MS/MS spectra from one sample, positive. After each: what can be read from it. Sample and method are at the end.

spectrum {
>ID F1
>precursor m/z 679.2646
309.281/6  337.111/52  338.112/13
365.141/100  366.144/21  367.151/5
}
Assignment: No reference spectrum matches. Formula candidates: C33H43O15+ (score 0.13, explains 92%). RT = 506 s

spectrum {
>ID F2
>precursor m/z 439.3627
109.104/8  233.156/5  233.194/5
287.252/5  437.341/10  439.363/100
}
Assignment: Composition C30H47O2+; not identified further. A better scan would help confirm this. RT = 544 s

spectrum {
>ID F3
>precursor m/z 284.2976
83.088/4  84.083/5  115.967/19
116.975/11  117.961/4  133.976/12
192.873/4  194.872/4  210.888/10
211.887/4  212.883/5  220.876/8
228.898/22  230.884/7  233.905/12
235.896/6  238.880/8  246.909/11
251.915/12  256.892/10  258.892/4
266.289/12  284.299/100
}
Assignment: Composition C18H38NO+; not identified further. A better scan would help confirm this. RT = 559 s

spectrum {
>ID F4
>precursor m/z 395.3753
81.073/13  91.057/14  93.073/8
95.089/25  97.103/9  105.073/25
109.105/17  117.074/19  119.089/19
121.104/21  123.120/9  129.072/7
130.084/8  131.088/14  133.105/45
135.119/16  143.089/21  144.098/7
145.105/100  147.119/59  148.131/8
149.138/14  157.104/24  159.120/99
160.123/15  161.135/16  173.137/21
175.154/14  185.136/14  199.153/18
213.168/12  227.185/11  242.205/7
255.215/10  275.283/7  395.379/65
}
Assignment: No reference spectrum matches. Formula: undetermined. By mass alone: 97.103 C7H13+. RT = 472 s

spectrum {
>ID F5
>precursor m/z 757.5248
117.094/1  157.102/1 [C12H13+]  186.129/2 [C13H16N+]
331.215/1  337.108/1  389.261/1
447.301/1  505.340/1  563.381/2
621.426/1  679.463/1  755.447/1
757.524/100 [C42H75N2NaO6P+ (precursor)]
}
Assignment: Tentative composition C42H75N2NaO6P+. This ion alone may not settle the call. Estimated probability 0.85. RT = 562 s

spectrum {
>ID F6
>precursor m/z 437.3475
95.087/3 [C7H11+]  109.103/3 [C8H13+]  121.103/3 [C9H13+]
123.119/4 [C9H15+]  135.120/4  149.100/5
159.118/3 [C12H15+]  173.136/3  175.153/3
177.168/2  189.164/3 [C14H21+]  213.130/3 [C15H17O+]
215.179/2 [C16H23+]  233.193/6  235.172/4 [C15H23O2+]
287.241/7 [C20H31O+]  419.332/3 [C30H43O+]  423.349/3
437.348/100
}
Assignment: Tentative composition C30H45O2+. A better scan would help confirm this. Estimated probability 0.90. RT = 533 s

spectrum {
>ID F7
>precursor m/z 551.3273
337.112/4  338.113/4  449.259/11
450.267/4 [C28H36NO4+]  451.265/7  477.246/8 [C30H34FO4+]
495.267/4 [C29H36FN2O4+]  548.366/4  549.316/8
551.327/100 [C33H44FN2O4+ (precursor)]
}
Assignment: Tentative composition C33H44FN2O4+. A better scan would help confirm this. Estimated probability 0.73. RT = 505 s.
Possible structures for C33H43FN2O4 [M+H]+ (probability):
Cc1nc2c(cc(C3CCC(C)(C)CC3)n2C)c(-c2cc(F)c3c(c2C)CCCO3)c1C(OC(C)(C)C)C(=O)O: 0.27
not listed: 0.73

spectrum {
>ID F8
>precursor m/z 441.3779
95.088/2  107.086/1 [C8H11+]  109.102/2 [C8H13+]
121.102/3 [C9H13+]  123.118/2 [C9H15+]  133.103/3 [C10H13+]
135.082/1 [C9H11O+]  135.119/5 [C10H15+]  137.136/2
147.119/2 [C11H15+]  149.099/6  149.136/2
159.121/1  161.133/2 [C12H17+]  163.114/2 [C11H15O+]
163.151/2  175.150/2 [C13H19+]  177.165/2 [C13H21+]
189.166/3 [C14H21+]  191.181/2 [C14H23+]  229.200/2
231.180/1  233.192/5 [C16H25O+]  235.171/5 [C15H23O2+]
277.219/1 [C18H29O2+]  287.242/11  288.242/4
301.255/1 [C21H33O+]  303.241/2  405.352/2 [C30H45+]
423.366/4 [C30H47O+]  438.350/4  438.509/5
439.355/2  439.513/3  441.378/100 [C30H49O2+ (precursor)]
}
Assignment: Tentative composition C30H49O2+. A better scan would help confirm this. Estimated probability 0.84. RT = 534 s.
Possible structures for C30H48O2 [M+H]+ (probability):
11-oxo-alpha-amyrin, CC1CCC2(C)CCC3(C)C(=CC(=O)C4C5(C)CCC(O)C(C)(C)C5CCC43C)C2C1C: 0.11
11-oxo-beta-amyrin, CC1(C)CCC2(C)CCC3(C)C(=CC(=O)C4C5(C)CCC(O)C(C)(C)C5CCC43C)C2C1: 0.09
not listed: 0.80

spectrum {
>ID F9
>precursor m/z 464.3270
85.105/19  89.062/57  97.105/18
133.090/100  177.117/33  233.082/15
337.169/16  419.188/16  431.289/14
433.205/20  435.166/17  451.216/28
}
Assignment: Tentative composition C29H42N3O2+. RT = 435 s

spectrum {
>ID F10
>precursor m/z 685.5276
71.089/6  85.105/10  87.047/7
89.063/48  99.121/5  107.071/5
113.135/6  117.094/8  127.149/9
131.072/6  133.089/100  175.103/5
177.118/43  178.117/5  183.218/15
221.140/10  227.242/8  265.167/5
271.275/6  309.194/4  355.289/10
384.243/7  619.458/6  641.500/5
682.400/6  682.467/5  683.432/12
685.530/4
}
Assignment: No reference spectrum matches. Formula: undetermined. By mass alone: 127.149 C9H19+, 113.135 C8H17+. RT = 443 s

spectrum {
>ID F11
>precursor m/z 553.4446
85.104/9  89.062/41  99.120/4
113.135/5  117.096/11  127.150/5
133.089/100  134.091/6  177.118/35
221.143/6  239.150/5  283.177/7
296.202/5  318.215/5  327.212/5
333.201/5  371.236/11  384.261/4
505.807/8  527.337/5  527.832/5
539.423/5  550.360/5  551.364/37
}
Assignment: Tentative composition C28H61N2O8+. This ion alone may not settle the call. Much of the strong signal is not assigned to this ion. RT = 438 s

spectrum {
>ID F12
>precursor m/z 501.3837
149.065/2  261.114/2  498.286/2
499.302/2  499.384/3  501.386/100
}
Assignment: Tentative composition C30H52NaO4+. What was isolated is the M+2 isotope of that ion. RT = 489 s

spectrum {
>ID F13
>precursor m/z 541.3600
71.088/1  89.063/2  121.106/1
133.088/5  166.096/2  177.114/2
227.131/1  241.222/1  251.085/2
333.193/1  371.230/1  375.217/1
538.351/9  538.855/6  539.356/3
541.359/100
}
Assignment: Tentative composition C26H53O11+. The call may need more than this one scan. RT = 432 s

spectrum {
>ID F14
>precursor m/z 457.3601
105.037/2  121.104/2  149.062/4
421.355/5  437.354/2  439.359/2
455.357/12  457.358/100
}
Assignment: Tentative composition C30H47O3+. What was isolated is the M+2 isotope of that ion. Estimated probability 0.56. RT = 489 s

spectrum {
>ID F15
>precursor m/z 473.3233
249.070/26  305.135/54  306.137/8
307.115/6  361.196/100 [C21H30O3P+]  362.200/31
417.260/23 [C25H38O3P+]  418.264/8
}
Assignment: Tentative composition C29H46O3P+. A better scan would help confirm this. Estimated probability 0.61. RT = 556 s.
Possible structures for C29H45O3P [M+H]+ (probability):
CC(C)(C)c1ccc(OP(C)(=O)Oc2ccc(C(C)(C)C)cc2C(C)(C)C)c(C(C)(C)C)c1: 0.13
bis(2,4-ditert-butylphenyl) methyl phosphite, COP(Oc1ccc(C(C)(C)C)cc1C(C)(C)C)Oc1ccc(C(C)(C)C)cc1C(C)(C)C: 0.07
Cc1cc(C(C)(C)C)c(OP(O)Oc2ccc(C(C)(C)C)cc2C(C)(C)C)c(C(C)(C)C)c1: 0.06
not listed: 0.74

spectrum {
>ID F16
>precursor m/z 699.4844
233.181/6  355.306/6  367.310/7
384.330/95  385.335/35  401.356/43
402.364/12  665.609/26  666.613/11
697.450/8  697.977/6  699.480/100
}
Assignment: A weak lead: PC 30:4, C38H68NO8P, [M+H]+. What was isolated is the M+1 isotope of that ion. Estimated probability 0.65. RT = 548 s

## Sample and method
Species: Homo sapiens
Acquired on: maXis
Preparation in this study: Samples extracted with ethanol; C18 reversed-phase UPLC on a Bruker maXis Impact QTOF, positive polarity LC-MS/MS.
Sample metadata: clinical group: healthy late preterm infant; material: skin swab; method: C18 RP-UPLC maXis Impact positive mode
